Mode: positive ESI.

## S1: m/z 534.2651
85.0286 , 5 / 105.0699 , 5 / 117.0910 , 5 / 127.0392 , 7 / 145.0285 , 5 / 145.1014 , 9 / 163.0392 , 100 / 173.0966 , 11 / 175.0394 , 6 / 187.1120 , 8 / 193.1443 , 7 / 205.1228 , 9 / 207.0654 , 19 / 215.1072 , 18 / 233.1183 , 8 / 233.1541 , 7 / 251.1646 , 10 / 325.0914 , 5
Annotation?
Formula candidates: C35H36NO4+ (score 0.70, explains 96%). If C35H36NO4+: fragment formulas: 251.1646 C15H23O3+, 233.1541 C15H21O2+, 233.1183 C14H17O3+, 215.1072 C14H15O2+, 207.0654 C11H11O4+, 205.1228 C13H17O2+, 193.1443 C9H21O4+, 187.1120 C13H15O+, 175.0394 C10H7O3+, 173.0966 C12H13O+, 163.0392 C9H7O3+, 145.1014 C11H13+, 145.0285 C9H5O2+, 127.0392 C6H7O3+, 117.0910 C6H13O2+, 105.0699 C8H9+, 85.0286 C4H5O2+. RT 2.8 min.

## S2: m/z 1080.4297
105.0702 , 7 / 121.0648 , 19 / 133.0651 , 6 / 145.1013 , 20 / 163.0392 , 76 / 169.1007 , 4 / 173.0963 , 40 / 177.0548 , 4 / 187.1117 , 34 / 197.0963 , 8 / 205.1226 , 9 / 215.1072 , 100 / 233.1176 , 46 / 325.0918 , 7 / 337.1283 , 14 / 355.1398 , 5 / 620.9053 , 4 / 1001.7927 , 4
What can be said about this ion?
Fragments with one fitting formula: 145.1013 C11H13+, 121.0648 C8H9O+, 105.0702 C8H9+. RT 3.3 min.

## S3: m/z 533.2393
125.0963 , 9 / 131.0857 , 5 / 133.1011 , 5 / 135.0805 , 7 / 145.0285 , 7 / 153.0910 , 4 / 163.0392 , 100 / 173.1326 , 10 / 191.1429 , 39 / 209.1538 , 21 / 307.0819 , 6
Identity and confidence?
C28H37O10+; most likely C28H36O10 as [M+H]+. No structure assigned. RT 2.9 min.
Peak formulas, by exact mass: m/z 125.0963 C8H13O+; m/z 131.0857 C10H11+; m/z 133.1011 C10H13+; m/z 135.0805 C9H11O+; m/z 145.0285 C9H5O2+; m/z 153.0910 C9H13O2+; m/z 163.0392 C9H7O3+; m/z 173.1326 C13H17+; m/z 191.1429 C13H19O+; m/z 209.1538 C13H21O2+; m/z 307.0819 C15H15O7+

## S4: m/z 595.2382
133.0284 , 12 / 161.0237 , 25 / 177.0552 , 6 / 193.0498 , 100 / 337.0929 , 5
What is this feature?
Ion formula probably C29H39O13+. RT 2.7 min.
Peak formulas, by exact mass: m/z 133.0284 C8H5O2+; m/z 161.0237 C9H5O3+; m/z 177.0552 C10H9O3+; m/z 193.0498 C10H9O4+; m/z 337.0929 C16H17O8+

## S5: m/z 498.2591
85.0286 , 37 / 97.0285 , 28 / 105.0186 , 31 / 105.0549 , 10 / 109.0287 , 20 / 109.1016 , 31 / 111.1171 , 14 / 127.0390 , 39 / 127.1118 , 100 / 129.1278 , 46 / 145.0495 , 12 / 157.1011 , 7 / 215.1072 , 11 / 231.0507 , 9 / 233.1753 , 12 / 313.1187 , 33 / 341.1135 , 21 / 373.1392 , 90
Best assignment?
Fragments with one fitting formula: 157.1011 C12H13+, 129.1278 C8H17O+, 127.1118 C8H15O+, 127.0390 C6H7O3+, 111.1171 C8H15+, 109.1016 C8H13+, 109.0287 C6H5O2+, 105.0549 C4H9O3+, 105.0186 C3H5O4+, 97.0285 C5H5O2+, 85.0286 C4H5O2+. RT 3.2 min.

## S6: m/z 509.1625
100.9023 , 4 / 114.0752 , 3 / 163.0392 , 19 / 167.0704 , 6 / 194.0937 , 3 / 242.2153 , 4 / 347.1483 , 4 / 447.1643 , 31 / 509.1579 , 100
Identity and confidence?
Formula candidates: C17H34O15P+ (score 0.10, explains 83%). RT 2.5 min.

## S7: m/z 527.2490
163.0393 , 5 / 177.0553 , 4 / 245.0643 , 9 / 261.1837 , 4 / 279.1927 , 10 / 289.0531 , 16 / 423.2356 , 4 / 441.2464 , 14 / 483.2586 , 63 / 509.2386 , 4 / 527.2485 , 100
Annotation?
C24H40NaO11+; most likely C24H40O11 as [M+Na]+. No structure assigned. RT 3.2 min.
Peak formulas, by exact mass: m/z 163.0393 C9H7O3+; m/z 177.0553 C10H9O3+; m/z 245.0643 C8H14NaO7+; m/z 261.1837 C15H26NaO2+; m/z 279.1927 C15H28NaO3+; m/z 289.0531 C9H14NaO9+; m/z 423.2356 C21H36NaO7+; m/z 441.2464 C21H38NaO8+ (loss of C3H2O3); m/z 483.2586 C23H40NaO9+ (loss of CO2); m/z 527.2485 precursor

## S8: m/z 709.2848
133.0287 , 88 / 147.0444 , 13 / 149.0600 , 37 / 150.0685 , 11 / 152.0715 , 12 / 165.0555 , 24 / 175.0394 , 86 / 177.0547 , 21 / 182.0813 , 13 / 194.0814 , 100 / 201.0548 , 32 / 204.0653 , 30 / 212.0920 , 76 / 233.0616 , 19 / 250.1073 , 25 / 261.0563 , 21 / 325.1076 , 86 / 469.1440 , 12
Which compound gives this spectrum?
Unassigned. RT 3.2 min.

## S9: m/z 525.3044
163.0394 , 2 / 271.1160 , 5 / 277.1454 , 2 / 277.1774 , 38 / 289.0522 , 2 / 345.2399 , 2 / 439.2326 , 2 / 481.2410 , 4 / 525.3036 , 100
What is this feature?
Ion formula probably C26H46NaO9+. RT 3.2 min.
Peak formulas, by exact mass: m/z 163.0394 C9H7O3+; m/z 271.1160 C11H20NaO6+; m/z 277.1774 C15H26NaO3+; m/z 289.0522 C9H14NaO9+; m/z 345.2399 C20H34NaO3+; m/z 481.2410 C23H38NaO9+ (loss of C3H8); m/z 525.3036 precursor

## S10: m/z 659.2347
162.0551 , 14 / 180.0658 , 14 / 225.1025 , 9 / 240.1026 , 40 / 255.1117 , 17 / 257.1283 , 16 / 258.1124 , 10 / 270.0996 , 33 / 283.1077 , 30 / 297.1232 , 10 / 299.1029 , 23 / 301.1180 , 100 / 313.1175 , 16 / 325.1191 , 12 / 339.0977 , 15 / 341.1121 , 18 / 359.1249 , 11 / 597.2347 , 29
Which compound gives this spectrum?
Ion formula probably C34H35N4O10+. RT 3.1 min.
Peak formulas, by exact mass: m/z 162.0551 C9H8NO2+; m/z 180.0658 C9H10NO3+; m/z 225.1025 C14H13N2O+; m/z 240.1026 C15H14NO2+; m/z 257.1283 C15H17N2O2+; m/z 258.1124 C15H16NO3+; m/z 270.0996 C15H14N2O3+•; m/z 283.1077 C16H15N2O3+; m/z 297.1232 C17H17N2O3+; m/z 299.1029 C16H15N2O4+; m/z 301.1180 C16H17N2O4+; m/z 313.1175 C17H17N2O4+; m/z 325.1191 C18H17N2O4+; m/z 339.0977 C18H15N2O5+; m/z 341.1121 C15H19NO8+•; m/z 359.1249 C18H19N2O6+; m/z 597.2347 C33H33N4O7+ (loss of CH2O3)

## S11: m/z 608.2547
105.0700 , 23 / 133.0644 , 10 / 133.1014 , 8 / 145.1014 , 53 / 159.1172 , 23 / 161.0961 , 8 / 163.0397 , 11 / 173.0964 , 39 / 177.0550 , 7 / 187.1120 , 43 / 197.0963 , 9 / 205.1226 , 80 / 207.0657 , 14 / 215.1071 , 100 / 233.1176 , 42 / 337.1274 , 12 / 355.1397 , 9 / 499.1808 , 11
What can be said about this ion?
Ion formula probably C26H42NO15+. RT 3.1 min.
Peak formulas, by exact mass: m/z 105.0700 C8H9+; m/z 133.0644 C9H9O+; m/z 133.1014 C10H13+; m/z 145.1014 C11H13+; m/z 159.1172 C12H15+; m/z 161.0961 C11H13O+; m/z 163.0397 C9H7O3+; m/z 173.0964 C12H13O+; m/z 177.0550 C10H9O3+; m/z 187.1120 C13H15O+; m/z 197.0963 C14H13O+; m/z 205.1226 C13H17O2+; m/z 207.0657 C11H11O4+; m/z 215.1071 C14H15O2+; m/z 233.1176 C14H17O3+; m/z 337.1274 C17H21O7+; m/z 355.1397 C17H23O8+; m/z 499.1808 C23H31O12+

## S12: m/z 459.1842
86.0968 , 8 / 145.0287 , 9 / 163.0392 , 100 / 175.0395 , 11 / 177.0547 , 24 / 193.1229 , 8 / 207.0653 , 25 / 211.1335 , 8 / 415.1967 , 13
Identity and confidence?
Ion formula probably C19H32NaO11+. Another ion of the same compound would help confirm this. RT 2.5 min.
Peak formulas, by exact mass: m/z 145.0287 C9H5O2+; m/z 163.0392 C9H7O3+; m/z 175.0395 C10H7O3+; m/z 177.0547 C10H9O3+; m/z 193.1229 C12H17O2+; m/z 207.0653 C11H11O4+; m/z 211.1335 C12H19O3+

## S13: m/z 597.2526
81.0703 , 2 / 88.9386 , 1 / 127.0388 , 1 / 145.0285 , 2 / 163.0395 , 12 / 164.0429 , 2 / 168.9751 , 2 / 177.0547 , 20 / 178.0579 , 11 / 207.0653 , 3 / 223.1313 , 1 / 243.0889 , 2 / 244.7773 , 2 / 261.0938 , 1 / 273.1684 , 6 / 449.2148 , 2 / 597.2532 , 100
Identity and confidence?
Ion formula probably C27H42NaO13+. RT 3.0 min.
Peak formulas, by exact mass: m/z 81.0703 C6H9+; m/z 127.0388 C6H7O3+; m/z 145.0285 C9H5O2+; m/z 163.0395 C9H7O3+; m/z 168.9751 C4H2NaO6+; m/z 177.0547 C10H9O3+; m/z 207.0653 C11H11O4+; m/z 223.1313 C11H20NaO3+; m/z 261.0938 C9H18NaO7+; m/z 273.1684 C12H26NaO5+; m/z 449.2148 C22H34NaO8+; m/z 597.2532 precursor

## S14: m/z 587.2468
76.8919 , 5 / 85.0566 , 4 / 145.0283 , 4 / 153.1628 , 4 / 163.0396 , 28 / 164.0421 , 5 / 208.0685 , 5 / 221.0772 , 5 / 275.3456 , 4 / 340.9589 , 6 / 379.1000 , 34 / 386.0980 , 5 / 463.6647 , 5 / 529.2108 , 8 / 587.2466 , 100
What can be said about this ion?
Ion formula probably C29H40NaO11+. RT 3.1 min.
Peak formulas, by exact mass: m/z 145.0283 C9H5O2+; m/z 163.0396 C9H7O3+; m/z 379.1000 C16H20NaO9+; m/z 386.0980 C18H19NaO8+•; m/z 587.2466 precursor

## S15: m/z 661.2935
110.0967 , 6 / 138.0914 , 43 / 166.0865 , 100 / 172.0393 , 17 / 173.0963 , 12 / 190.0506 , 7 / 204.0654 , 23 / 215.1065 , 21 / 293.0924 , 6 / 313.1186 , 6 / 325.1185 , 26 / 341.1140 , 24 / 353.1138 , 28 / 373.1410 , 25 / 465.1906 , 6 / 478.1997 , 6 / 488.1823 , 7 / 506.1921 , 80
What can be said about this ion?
Fragments with one fitting formula: 138.0914 C8H12NO+, 110.0967 C7H12N+. RT 3.4 min.

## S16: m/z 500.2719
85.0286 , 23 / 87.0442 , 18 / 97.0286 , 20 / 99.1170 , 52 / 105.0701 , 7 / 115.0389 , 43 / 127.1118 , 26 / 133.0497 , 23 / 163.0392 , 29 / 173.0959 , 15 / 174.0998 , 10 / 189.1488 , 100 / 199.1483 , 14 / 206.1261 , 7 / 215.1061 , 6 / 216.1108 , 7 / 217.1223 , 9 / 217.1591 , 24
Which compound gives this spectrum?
C21H42NO12+; most likely C21H38O12 as [M+NH4]+. No structure assigned. RT 3.1 min.
Peak formulas, by exact mass: m/z 85.0286 C4H5O2+; m/z 87.0442 C4H7O2+; m/z 97.0286 C5H5O2+; m/z 99.1170 C7H15+; m/z 105.0701 C8H9+; m/z 115.0389 C5H7O3+; m/z 127.1118 C8H15O+; m/z 133.0497 C5H9O4+; m/z 163.0392 C9H7O3+; m/z 173.0959 C12H13O+; m/z 189.1488 C10H21O3+; m/z 199.1483 C15H19+; m/z 215.1061 C14H15O2+; m/z 217.1223 C14H17O2+; m/z 217.1591 C15H21O+

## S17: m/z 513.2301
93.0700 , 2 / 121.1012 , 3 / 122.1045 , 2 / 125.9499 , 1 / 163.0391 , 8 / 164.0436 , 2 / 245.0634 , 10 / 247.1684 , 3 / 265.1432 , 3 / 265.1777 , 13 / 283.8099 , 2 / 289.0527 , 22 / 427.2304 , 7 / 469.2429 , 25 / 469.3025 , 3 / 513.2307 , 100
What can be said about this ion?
Formula candidates: C23H38NaO11+ (score 0.14, explains 75%). Neutral losses: C3H2O3 to 427.2304. Fragments with one fitting formula: 121.1012 C9H13+, 93.0700 C7H9+. RT 3.2 min.

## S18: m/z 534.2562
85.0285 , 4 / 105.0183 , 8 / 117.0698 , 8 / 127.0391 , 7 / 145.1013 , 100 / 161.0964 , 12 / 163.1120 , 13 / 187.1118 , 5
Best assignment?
Formula candidates: C24H40NO12+ (score 0.83, explains 100%). If right, neutral C24H36O12, [M+NH4]+. If C24H40NO12+: main product ions: 187.1118 C13H15O+, 163.1120 C11H15O+, 161.0964 C11H13O+, 145.1013 C11H13+, 127.0391 C6H7O3+, 117.0698 C9H9+, 105.0183 C3H5O4+, 85.0285 C4H5O2+. RT 3.4 min.

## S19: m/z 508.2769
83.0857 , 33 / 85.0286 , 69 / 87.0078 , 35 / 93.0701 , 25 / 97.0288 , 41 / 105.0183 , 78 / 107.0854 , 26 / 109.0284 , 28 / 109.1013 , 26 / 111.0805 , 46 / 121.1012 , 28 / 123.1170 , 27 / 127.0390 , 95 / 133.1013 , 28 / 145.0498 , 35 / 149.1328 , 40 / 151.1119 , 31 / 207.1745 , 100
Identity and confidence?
Formula candidates: C24H46NO6S2+ (score 0.10, explains 100%). Fragments with one fitting formula: 151.1119 C10H15O+, 149.1328 C11H17+, 145.0498 C6H9O4+, 133.1013 C10H13+, 127.0390 C6H7O3+, 123.1170 C9H15+, 121.1012 C9H13+, 111.0805 C7H11O+, 109.1013 C8H13+, 109.0284 C6H5O2+, 107.0854 C8H11+, 105.0183 C3H5O4+, 97.0288 C5H5O2+, 93.0701 C7H9+, 87.0078 C3H3O3+, 85.0286 C4H5O2+, 83.0857 C6H11+. RT 3.2 min.

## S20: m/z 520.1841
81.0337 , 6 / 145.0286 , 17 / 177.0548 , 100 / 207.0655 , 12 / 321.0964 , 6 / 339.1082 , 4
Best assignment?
The ion is C25H30NO11+. This scan alone may not settle the call. RT 2.7 min.
Peak formulas, by exact mass: m/z 81.0337 C5H5O+; m/z 145.0286 C9H5O2+; m/z 177.0548 C10H9O3+; m/z 207.0655 C11H11O4+; m/z 321.0964 C16H17O7+; m/z 339.1082 C16H19O8+

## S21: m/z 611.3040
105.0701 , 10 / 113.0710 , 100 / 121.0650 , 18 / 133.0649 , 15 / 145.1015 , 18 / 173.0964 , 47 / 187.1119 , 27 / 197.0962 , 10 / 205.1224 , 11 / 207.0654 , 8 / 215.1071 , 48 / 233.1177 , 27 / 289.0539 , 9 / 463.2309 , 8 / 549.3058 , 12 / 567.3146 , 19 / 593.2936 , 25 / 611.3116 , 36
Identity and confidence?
C29H48NaO12+; most likely C29H48O12 as [M+Na]+. No structure assigned. This scan alone may not settle the call. RT 3.3 min.
Peak formulas, by exact mass: m/z 105.0701 C8H9+; m/z 121.0650 C8H9O+; m/z 133.0649 C9H9O+; m/z 145.1015 C11H13+; m/z 173.0964 C12H13O+; m/z 187.1119 C13H15O+; m/z 197.0962 C14H13O+; m/z 205.1224 C13H17O2+; m/z 207.0654 C11H11O4+; m/z 215.1071 C14H15O2+; m/z 233.1177 C14H17O3+; m/z 289.0539 C9H14NaO9+; m/z 463.2309 C23H36NaO8+; m/z 549.3058 C28H46NaO9+ (loss of CH2O3); m/z 567.3146 C28H48NaO10+ (loss of CO2); m/z 593.2936 C29H46NaO11+ (loss of H2O); m/z 611.3116 precursor

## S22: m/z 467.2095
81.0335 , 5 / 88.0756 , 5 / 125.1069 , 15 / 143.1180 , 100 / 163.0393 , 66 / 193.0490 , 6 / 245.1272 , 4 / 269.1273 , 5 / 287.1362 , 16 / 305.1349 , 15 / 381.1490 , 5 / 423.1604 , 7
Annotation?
Fragments with one fitting formula: 143.1180 C7H15N2O+, 125.1069 C7H13N2+, 88.0756 C4H10NO+. RT 2.5 min.

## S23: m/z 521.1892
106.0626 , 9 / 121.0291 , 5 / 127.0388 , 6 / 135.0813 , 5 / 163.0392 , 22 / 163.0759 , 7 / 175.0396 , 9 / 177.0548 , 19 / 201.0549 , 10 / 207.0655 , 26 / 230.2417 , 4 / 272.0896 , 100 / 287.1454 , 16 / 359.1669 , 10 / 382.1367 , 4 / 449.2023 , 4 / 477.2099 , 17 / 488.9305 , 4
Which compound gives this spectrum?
The ion is C26H30N2NaO8+. This scan alone may not settle the call. RT 2.6 min.
Peak formulas, by exact mass: m/z 106.0626 C5H9NNa+; m/z 121.0291 C7H5O2+; m/z 127.0388 C6H7O3+; m/z 135.0813 C9H11O+; m/z 163.0392 C9H7O3+; m/z 163.0759 C10H11O2+; m/z 175.0396 C10H7O3+; m/z 177.0548 C10H9O3+; m/z 201.0549 C12H9O3+; m/z 207.0655 C11H11O4+; m/z 272.0896 C13H15NNaO4+

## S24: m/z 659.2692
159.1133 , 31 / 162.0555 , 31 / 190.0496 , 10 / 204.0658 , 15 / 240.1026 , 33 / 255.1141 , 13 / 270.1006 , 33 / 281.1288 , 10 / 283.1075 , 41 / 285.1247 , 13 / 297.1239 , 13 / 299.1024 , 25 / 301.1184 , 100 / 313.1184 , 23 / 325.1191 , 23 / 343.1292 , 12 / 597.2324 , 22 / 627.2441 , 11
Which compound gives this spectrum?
Neutral losses: CH4O to 627.2441. Fragments with one fitting formula: 159.1133 C7H15N2O2+. RT 3.0 min.

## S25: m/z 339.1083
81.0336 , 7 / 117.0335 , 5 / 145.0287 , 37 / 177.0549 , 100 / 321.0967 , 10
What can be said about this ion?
[M+H-H2O]+ of C16H20O9; a weak lead is HY-N2723, COc1cc(C=CC(=O)OCC2OC(O)C(O)C(O)C2O)ccc1O or something close to it. Likely class: Cinnamic acids and derivatives. RT 3.2 min.
Possible structures for C16H20O9 [M+H-H2O]+ (probability): HY-N2723, COc1cc(C=CC(=O)OCC2OC(O)C(O)C(O)C2O)ccc1O, p=0.19; Feruloyl Hexoside, COc1cc(C=CC(=O)OC2OC(CO)C(O)C(O)C2O)ccc1O, p=0.14; something else, p=0.67
Peak formulas, by exact mass: m/z 81.0336 C5H5O+; m/z 117.0335 C8H5O+; m/z 145.0287 C9H5O2+; m/z 177.0549 C10H9O3+; m/z 321.0967 C16H17O7+ (loss of H2O)

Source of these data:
Organism or sample type: Cucumis melo
Mass spectrometer: Q Exactive
Sample: material: leaf 3; treatment: Pseudomonas 1606 and 3610 together
Study: bacterized plants
MassIVE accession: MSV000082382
